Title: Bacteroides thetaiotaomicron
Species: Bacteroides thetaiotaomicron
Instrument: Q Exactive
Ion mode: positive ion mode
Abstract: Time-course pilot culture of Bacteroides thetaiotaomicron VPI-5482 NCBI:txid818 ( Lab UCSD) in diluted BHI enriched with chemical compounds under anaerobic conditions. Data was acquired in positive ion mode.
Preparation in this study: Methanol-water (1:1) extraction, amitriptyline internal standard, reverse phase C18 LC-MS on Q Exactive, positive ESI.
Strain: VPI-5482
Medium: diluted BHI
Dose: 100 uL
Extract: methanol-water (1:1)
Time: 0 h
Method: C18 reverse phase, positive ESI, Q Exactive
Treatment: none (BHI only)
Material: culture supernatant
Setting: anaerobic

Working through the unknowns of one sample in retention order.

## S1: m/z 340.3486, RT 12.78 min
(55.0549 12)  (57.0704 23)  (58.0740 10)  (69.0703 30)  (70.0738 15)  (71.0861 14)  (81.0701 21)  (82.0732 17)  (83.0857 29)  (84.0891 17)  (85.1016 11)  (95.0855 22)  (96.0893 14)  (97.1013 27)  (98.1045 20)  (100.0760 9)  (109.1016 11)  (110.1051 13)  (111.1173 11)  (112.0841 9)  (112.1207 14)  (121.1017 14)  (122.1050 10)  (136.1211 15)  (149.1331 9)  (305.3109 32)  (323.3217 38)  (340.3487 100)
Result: Neutral losses: NH3 to 323.3217, H2O + NH3 to 305.3109. By mass alone: 121.1017 C9H13+, 111.1173 C8H15+, 109.1016 C8H13+, 100.0760 C5H10NO+, 97.1013 C7H13+, 95.0855 C7H11+, 85.1016 C6H13+, 83.0857 C6H11+, 81.0701 C6H9+, 71.0861 C5H11+, 69.0703 C5H9+, 57.0704 C4H9+, 55.0549 C4H7+.

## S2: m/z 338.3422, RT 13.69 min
(55.0548 12)(C4H7+)  (57.0703 20)(C4H9+)  (69.0703 27)(C5H9+)  (71.0859 20)(C5H11+)  (81.0702 27)(C6H9+)  (83.0859 43)(C6H11+)  (85.1012 9)(C6H13+)  (86.0600 8)(C4H8NO+)  (95.0857 27)(C7H11+)  (97.0649 10)(C6H9O+)  (97.1012 37)(C7H13+)  (100.0756 11)(C5H10NO+)  (107.0857 15)(C8H11+)  (109.1013 24)(C8H13+)  (111.0805 9)(C7H11O+)  (111.1169 22)(C8H15+)  (114.0918 13)(C6H12NO+)  (121.1009 16)(C9H13+)  (123.1168 12)(C9H15+)  (125.0962 8)(C8H13O+)  (128.1066 8)(C7H14NO+)  (135.1172 18)(C10H15+)  (137.1324 8)(C10H17+)  (149.1329 11)(C11H17+)  (256.2624 16)(C16H34NO+ (C6H10 lost))  (303.3053 22)(C22H39+ (H2O + NH3 lost))  (321.3166 27)(C22H41O+ (NH3 lost))  (338.3422 100)(precursor)
Result: C22H44NO+; most likely C22H43NO as [M+H]+. No structure assigned. Likely class: Fatty Acyls. Estimated probability 0.93.

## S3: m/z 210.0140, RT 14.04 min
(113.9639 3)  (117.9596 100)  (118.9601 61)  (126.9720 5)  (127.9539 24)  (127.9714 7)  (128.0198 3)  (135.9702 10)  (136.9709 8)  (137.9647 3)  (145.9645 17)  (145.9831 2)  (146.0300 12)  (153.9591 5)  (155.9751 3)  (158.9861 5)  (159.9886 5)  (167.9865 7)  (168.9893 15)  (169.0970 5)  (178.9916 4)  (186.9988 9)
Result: Reads as inorganic or metal-containing ion. Estimated probability 0.80.
